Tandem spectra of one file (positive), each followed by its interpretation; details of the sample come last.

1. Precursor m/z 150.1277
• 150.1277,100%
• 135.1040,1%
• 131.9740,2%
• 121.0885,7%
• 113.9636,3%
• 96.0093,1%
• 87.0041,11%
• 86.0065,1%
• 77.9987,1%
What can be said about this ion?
Ion formula C10H16N+; adduct and structure open. It comes off at 7.8 min.

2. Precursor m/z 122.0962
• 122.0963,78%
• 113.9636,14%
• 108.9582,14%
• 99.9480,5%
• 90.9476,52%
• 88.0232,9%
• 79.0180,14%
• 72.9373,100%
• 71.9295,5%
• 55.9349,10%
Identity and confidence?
Tentative composition C8H12N+. Much of the strong signal is not assigned to this ion. It comes off at 7.7 min.

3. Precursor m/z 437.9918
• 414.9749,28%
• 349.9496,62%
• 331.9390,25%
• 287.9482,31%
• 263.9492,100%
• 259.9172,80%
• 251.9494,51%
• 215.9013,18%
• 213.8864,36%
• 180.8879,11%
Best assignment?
Likely inorganic or metal-containing ion. Estimated probability 0.80. It comes off at 8.1 min.

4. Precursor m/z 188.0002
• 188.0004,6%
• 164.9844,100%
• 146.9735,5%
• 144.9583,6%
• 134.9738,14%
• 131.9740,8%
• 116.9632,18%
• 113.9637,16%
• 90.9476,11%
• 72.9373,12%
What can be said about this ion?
Likely inorganic or metal-containing ion. Estimated probability 0.80. It comes off at 7.8 min.

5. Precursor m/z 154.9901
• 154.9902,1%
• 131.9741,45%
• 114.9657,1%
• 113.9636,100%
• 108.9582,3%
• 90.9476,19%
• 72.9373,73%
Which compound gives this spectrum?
Likely inorganic or metal-containing ion. Estimated probability 0.80. It comes off at 8.1 min.

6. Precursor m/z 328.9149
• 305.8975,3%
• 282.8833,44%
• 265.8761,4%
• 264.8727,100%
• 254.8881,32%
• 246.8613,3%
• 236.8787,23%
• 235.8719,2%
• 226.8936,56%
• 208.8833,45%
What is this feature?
Likely inorganic or metal-containing ion. Estimated probability 0.80. It comes off at 8.2 min.

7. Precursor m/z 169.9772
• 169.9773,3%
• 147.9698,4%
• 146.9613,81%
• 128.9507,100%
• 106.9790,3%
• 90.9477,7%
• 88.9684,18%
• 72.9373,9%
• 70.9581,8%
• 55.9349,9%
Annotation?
Likely inorganic or metal-containing ion. Estimated probability 0.80. It comes off at 8.1 min.

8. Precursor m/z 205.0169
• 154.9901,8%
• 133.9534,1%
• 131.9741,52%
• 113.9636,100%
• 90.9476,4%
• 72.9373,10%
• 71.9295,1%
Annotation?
Likely inorganic or metal-containing ion. Estimated probability 0.80. It comes off at 7.9 min.

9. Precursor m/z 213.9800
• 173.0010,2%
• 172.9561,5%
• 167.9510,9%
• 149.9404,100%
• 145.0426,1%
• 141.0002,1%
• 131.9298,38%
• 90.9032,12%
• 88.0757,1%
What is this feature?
Likely inorganic or metal-containing ion. Estimated probability 0.80. It comes off at 8.0 min.

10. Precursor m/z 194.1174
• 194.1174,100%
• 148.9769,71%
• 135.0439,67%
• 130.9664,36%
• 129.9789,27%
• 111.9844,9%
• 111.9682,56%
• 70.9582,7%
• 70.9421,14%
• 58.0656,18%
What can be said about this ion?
Ion formula C11H16NO2+; adduct and structure open. Much of the strong signal is not assigned to this ion. It comes off at 8.2 min.

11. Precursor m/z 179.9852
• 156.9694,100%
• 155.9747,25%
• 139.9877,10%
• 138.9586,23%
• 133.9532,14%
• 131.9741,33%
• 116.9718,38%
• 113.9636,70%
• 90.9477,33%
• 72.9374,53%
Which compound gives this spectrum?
Reads as iron adduct ion (FeC5H6N3O+). Estimated probability 0.94. It comes off at 7.8 min.

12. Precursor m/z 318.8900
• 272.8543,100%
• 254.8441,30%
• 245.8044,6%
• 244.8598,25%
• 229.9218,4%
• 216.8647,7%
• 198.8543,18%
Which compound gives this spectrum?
Likely inorganic or metal-containing ion. Estimated probability 0.80. It comes off at 8.0 min.

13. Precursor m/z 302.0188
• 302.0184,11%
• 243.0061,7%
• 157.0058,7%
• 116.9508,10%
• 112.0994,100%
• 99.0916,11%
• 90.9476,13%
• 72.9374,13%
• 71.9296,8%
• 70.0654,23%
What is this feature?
Likely inorganic or metal-containing ion. A better scan would help confirm this. Estimated probability 0.78. It comes off at 8.2 min.

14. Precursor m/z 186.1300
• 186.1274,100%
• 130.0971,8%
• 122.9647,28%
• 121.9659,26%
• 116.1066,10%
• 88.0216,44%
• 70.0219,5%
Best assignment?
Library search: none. No formula scored well. It comes off at 8.2 min.

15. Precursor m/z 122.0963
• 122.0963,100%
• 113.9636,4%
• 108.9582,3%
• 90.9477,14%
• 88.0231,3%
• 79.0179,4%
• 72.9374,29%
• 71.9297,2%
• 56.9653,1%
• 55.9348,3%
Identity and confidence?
Tentative composition C8H12N+. It comes off at 8.3 min.

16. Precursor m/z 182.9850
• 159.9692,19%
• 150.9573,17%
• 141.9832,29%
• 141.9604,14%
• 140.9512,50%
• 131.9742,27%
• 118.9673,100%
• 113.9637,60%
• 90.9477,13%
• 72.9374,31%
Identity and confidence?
Likely inorganic or metal-containing ion. Estimated probability 0.80. It comes off at 8.2 min.

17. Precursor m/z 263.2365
• 263.2368,100% C18H31O+ (precursor)
• 245.2260,50% C18H29+
• 135.1165,20% C10H15+
• 133.1009,19% C10H13+
• 121.1011,21% C9H13+
• 109.1012,37% C8H13+
• 95.0854,56% C7H11+
• 93.0697,17% C7H9+
• 81.0700,50% C6H9+
• 67.0545,30% C5H7+
What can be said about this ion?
Ion formula C18H31O+; adduct and structure open. Estimated probability 1.00. It comes off at 7.9 min.

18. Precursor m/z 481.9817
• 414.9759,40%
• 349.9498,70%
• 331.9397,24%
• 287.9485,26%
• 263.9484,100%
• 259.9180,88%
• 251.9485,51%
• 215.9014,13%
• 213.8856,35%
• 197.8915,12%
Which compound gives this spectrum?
Likely inorganic or metal-containing ion. Estimated probability 0.80. It comes off at 8.0 min.

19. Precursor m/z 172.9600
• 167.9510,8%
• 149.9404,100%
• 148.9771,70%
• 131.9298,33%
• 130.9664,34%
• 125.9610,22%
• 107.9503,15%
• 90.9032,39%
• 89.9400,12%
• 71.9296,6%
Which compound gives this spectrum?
Likely inorganic or metal-containing ion. Estimated probability 0.80. It comes off at 7.9 min.

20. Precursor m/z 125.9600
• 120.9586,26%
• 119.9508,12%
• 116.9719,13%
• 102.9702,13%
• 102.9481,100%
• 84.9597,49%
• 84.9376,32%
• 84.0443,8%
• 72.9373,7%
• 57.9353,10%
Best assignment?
Likely inorganic or metal-containing ion. Estimated probability 0.80. It comes off at 7.9 min.

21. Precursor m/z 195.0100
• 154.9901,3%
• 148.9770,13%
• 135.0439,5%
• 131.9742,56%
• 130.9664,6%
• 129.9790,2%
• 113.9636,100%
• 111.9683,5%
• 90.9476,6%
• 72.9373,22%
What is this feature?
Likely inorganic or metal-containing ion. Estimated probability 0.80. It comes off at 7.8 min.

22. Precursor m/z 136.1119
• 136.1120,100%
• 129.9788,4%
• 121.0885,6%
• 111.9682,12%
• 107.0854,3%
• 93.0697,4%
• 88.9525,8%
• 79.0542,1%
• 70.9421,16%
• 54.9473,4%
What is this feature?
Ion formula C9H14N+; adduct and structure open. It comes off at 7.9 min.

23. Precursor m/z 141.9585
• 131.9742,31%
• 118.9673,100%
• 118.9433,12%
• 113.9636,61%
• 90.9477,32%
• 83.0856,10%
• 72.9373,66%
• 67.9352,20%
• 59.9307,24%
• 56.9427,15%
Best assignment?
Likely inorganic or metal-containing ion. Estimated probability 0.80. It comes off at 8.0 min.

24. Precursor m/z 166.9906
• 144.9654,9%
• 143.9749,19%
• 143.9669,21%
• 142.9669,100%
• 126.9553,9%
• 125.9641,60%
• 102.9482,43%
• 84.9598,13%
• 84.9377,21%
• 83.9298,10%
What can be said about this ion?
Likely inorganic or metal-containing ion. Estimated probability 0.80. It comes off at 8.1 min.

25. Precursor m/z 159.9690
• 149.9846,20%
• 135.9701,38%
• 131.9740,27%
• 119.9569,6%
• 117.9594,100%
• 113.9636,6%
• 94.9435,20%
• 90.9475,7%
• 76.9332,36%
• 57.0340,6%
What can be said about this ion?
Likely inorganic or metal-containing ion. Estimated probability 0.80. It comes off at 8.1 min.

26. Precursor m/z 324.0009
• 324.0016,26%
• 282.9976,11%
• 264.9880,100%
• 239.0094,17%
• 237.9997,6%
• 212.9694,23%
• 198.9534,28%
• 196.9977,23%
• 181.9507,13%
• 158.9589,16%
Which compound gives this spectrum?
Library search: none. Ranked ion formulas (unconfirmed): C10H11ClF3KNO3+ (75% of fragment height). It comes off at 8.2 min.

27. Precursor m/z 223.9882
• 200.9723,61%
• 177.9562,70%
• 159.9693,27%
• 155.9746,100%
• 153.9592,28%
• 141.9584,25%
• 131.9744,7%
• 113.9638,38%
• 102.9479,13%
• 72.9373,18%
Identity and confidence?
Likely inorganic or metal-containing ion. Estimated probability 0.80. It comes off at 7.8 min.

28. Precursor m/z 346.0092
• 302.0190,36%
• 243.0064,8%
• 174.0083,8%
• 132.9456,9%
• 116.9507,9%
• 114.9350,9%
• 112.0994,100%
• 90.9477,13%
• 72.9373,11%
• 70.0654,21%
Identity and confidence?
Reads as iron adduct ion (FeC10H14N2O8+). Estimated probability 0.67. It comes off at 8.1 min.

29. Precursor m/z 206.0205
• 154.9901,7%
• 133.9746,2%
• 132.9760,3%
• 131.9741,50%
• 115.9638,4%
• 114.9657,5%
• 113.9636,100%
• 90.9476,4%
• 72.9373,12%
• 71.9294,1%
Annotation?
Likely inorganic or metal-containing ion. Estimated probability 0.80. It comes off at 8.1 min.

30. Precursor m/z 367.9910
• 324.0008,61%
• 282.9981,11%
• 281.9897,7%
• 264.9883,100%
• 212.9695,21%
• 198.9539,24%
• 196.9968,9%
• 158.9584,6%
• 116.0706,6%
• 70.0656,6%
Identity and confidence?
Reads as iron adduct ion (FeC9H14NO11+). Estimated probability 0.80. It comes off at 8.2 min.

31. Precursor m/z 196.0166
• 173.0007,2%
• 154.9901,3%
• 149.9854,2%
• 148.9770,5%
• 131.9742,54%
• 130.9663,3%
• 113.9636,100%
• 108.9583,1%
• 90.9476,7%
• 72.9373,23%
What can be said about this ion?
Likely inorganic or metal-containing ion. Estimated probability 0.80. It comes off at 8.1 min.

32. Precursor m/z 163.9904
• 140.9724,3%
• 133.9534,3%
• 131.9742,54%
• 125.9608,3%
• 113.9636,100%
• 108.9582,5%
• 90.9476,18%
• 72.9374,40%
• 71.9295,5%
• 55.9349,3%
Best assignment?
Likely inorganic or metal-containing ion. Estimated probability 0.80. It comes off at 8.1 min.

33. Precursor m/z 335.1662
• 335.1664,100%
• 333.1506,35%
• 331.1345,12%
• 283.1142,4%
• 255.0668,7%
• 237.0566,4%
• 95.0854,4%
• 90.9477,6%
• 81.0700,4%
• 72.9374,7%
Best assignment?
Reads as iron adduct ion (FeC18H31O2+). Estimated probability 0.57. It comes off at 7.9 min.

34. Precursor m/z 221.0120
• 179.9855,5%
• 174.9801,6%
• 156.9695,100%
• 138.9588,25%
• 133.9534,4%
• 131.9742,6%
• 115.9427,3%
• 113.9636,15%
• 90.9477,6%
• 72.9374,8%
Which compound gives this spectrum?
Likely inorganic or metal-containing ion. Estimated probability 0.80. It comes off at 8.2 min.

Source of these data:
Sample origin: Rattus norvegicus
Acquired on: Q Exactive
Preparation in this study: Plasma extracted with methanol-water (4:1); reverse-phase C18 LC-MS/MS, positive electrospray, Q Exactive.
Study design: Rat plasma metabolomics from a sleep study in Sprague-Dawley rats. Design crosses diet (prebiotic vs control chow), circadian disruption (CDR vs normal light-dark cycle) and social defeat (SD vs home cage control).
Time: day 60
Strain: Sprague-Dawley
Material: blood plasma
Treatment: control diet
Method: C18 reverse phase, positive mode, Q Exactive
Latitude and longitude as deposited: 40.10 N, 102.50 W
Light cycle: circadian disruption
Extract: methanol-water (4:1)
Project: ONR Primary - Rat - plasma
Keywords: GNPS, ONR, sleep, metabolomics
